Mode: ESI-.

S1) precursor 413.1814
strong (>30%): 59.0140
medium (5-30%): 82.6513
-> Ion formula C20H29O9-; adduct and structure open. A better scan would help confirm this. The spectrum may be mixed. Elutes at 356 s. Collision energy 30.

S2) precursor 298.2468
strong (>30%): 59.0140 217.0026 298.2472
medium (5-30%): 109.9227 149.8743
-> Best ion formula, uncertain: C18H33O3-. What was isolated is the M+1 isotope of that ion. The spectrum may be mixed. Elutes at 356 s. Collision energy 30.

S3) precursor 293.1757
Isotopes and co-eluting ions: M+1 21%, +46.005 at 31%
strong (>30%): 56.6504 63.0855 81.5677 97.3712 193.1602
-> Ion formula C17H25O4-; adduct and structure open. A better scan would help confirm this. Much of the strong signal is not assigned to this ion. Elutes at 356 s. Collision energy 30.

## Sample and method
Organism or sample type: Caenorhabditis elegans
Mass spectrometer: Thermo Orbitrap ID-X Tribrid
Preparation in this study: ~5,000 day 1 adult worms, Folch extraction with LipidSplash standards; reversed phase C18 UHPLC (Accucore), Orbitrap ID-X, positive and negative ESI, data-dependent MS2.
Run details: medium: NGM plates with OP50, 51 mM NaCl; material: whole worms (day 1 adults); method: negative mode lipidomics, C18; time: day 1 adult; genotype: osm-8(dr170) mutant
Dataset: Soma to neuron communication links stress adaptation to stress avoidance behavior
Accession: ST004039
